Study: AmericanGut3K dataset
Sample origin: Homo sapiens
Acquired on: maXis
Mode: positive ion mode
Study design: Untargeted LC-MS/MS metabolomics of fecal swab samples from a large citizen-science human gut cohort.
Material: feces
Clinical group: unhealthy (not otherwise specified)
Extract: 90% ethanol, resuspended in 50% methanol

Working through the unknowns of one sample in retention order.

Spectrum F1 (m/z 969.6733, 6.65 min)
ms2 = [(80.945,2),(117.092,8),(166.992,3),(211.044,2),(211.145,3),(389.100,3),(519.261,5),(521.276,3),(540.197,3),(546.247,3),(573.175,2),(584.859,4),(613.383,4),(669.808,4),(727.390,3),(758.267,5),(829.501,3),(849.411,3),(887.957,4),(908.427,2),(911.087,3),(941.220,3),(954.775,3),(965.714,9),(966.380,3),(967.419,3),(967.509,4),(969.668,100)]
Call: Best ion formula, uncertain: C48H98NaO17+. This ion alone may not settle the call.

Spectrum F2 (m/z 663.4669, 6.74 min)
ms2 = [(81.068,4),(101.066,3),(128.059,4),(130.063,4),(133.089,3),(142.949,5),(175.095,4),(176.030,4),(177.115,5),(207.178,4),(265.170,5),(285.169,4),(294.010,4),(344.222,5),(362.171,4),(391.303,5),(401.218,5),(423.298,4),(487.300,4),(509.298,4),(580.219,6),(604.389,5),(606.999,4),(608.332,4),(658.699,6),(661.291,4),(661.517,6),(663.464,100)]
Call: Best ion formula, uncertain: C33H68NaO11+. This ion alone may not settle the call.

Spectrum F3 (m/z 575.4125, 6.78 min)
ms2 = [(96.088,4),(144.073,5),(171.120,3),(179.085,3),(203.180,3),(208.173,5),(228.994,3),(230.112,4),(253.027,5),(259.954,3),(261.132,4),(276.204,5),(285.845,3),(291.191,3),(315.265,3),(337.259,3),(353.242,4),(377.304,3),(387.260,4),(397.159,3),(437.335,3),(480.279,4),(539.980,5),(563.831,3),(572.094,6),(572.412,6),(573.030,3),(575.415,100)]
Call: Ion formula C29H60NaO9+; adduct and structure open. This ion alone may not settle the call.

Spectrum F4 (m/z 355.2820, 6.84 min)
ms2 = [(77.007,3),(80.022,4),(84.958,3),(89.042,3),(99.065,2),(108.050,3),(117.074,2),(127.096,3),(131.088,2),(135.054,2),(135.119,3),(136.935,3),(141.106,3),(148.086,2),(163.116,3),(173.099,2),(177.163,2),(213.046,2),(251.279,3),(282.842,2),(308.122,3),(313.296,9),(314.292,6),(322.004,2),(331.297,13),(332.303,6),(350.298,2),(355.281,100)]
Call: Ion formula C19H40NaO4+; adduct and structure open. This ion alone may not settle the call.

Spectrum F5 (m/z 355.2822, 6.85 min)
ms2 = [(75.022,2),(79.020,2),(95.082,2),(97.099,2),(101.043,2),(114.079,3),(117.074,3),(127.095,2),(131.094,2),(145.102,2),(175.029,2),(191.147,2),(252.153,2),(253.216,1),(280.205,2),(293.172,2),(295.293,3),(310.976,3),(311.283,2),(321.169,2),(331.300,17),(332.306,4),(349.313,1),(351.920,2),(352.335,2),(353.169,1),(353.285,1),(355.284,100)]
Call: Best ion formula, uncertain: C21H39O4+. A better scan would help confirm this.

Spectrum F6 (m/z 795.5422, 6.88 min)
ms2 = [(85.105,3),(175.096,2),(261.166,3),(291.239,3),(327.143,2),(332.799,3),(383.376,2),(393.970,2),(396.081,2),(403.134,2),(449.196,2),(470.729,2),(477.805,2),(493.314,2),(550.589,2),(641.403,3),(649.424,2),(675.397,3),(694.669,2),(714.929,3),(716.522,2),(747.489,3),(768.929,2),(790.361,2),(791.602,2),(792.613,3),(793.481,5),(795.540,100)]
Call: Best ion formula, uncertain: C39H80NaO14+. This ion alone may not settle the call.

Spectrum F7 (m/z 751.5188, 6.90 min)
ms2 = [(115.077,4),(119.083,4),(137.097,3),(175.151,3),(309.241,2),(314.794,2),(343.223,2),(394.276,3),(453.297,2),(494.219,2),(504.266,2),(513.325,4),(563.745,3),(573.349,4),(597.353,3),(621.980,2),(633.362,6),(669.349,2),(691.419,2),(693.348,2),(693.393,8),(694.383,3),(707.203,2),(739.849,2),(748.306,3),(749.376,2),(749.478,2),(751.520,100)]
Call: Best ion formula, uncertain: C37H76NaO13+. This ion alone may not settle the call.

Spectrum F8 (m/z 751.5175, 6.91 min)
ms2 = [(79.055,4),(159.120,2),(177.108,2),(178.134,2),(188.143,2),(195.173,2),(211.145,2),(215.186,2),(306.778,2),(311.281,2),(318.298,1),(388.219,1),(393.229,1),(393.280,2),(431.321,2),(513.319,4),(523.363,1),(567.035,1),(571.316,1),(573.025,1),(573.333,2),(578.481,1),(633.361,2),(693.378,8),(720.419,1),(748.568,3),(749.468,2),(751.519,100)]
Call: Best ion formula, uncertain: C37H76NaO13+. This ion alone may not settle the call.

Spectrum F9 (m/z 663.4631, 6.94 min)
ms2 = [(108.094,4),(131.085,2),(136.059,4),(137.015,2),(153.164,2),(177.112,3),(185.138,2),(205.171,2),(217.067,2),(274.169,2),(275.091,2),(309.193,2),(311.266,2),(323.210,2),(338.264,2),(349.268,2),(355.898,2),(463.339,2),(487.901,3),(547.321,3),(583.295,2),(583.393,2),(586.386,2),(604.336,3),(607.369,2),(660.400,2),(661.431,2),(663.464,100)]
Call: Best ion formula, uncertain: C33H68NaO11+. This ion alone may not settle the call.

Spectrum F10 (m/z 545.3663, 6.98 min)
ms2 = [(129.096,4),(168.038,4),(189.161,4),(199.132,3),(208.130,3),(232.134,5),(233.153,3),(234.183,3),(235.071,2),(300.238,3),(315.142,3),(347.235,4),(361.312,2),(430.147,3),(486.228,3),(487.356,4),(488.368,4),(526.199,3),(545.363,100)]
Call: Best ion formula, uncertain: C27H54NaO9+. This ion alone may not settle the call.

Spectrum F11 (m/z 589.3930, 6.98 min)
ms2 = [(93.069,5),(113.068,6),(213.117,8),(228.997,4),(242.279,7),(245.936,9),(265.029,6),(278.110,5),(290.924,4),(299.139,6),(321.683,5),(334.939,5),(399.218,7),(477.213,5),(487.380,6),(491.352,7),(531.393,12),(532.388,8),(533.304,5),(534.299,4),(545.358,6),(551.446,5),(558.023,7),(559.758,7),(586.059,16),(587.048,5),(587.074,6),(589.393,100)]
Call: Best ion formula, uncertain: C29H58NaO10+. This ion alone may not settle the call.

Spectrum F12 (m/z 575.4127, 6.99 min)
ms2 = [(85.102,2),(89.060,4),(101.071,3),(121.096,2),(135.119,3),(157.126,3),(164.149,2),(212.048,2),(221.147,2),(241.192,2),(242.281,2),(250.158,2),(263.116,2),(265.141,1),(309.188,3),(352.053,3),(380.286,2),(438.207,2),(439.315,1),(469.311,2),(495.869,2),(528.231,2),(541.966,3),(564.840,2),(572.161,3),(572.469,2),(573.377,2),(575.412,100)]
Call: Ion formula C29H60NaO9+; adduct and structure open. This ion alone may not settle the call.

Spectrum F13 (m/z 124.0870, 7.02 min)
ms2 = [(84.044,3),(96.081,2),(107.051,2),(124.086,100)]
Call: Ion C6H10N3+, likely [M+H]+ of C6H9N3; structure open.

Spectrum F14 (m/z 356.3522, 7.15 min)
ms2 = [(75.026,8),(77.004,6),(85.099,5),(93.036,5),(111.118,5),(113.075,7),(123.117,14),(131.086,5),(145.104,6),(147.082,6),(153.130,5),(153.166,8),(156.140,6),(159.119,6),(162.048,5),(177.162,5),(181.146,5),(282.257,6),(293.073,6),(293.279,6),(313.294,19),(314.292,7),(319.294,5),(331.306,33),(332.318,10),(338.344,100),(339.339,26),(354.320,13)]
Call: Ion formula C22H46NO2+; adduct and structure open.

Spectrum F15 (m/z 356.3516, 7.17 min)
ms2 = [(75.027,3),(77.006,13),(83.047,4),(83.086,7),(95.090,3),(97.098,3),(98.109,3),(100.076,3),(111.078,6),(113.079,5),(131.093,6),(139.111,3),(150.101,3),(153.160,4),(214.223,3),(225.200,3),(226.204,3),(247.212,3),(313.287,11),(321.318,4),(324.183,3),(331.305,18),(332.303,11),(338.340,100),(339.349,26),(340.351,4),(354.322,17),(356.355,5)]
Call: Ion C22H46NO2+, likely [M+H]+ of C22H45NO2; structure open. (p = 0.83).
Peaks: m/z 356.355 C22H46NO2+ (precursor); m/z 338.340 C22H44NO+ (loss of H2O); m/z 83.086 C6H11+

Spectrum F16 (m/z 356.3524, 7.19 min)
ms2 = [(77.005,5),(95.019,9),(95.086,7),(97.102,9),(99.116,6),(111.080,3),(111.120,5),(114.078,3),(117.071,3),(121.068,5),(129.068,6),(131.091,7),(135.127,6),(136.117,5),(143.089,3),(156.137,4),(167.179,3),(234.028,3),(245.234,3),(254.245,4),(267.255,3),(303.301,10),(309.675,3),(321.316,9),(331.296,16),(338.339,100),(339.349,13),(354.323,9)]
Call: Ion C22H46NO2+, likely [M+H]+ of C22H45NO2; structure open. (p = 0.82).
Peaks: m/z 338.339 C22H44NO+ (loss of H2O); m/z 99.116 C7H15+; m/z 95.086 C7H11+

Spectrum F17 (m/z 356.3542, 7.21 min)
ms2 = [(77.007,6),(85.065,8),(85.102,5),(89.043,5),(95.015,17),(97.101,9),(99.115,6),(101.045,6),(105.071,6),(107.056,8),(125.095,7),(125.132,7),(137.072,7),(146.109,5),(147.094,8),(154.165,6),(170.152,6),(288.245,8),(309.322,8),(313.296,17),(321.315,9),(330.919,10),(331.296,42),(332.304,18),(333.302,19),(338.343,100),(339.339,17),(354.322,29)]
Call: Ion formula C22H46NO2+; adduct and structure open. A better scan would help confirm this.

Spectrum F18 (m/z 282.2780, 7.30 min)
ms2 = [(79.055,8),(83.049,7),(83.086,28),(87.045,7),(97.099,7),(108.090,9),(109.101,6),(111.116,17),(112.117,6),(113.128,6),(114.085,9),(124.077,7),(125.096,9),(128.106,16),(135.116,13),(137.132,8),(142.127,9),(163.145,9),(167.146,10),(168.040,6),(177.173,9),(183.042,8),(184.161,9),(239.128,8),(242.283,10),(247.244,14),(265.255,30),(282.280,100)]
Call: Best ion formula, uncertain: C18H36NO+.

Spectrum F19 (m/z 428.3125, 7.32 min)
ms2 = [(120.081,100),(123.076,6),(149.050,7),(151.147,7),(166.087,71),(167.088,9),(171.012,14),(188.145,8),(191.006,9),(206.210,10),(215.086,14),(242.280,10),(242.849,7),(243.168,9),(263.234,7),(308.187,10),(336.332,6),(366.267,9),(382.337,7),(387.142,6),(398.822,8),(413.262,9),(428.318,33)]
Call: Low-mass fragments fit 151.147 C11H19+, 120.081 C8H10N+. Commonly read as 120.081 (phenylalanine immonium), though other structures fit.
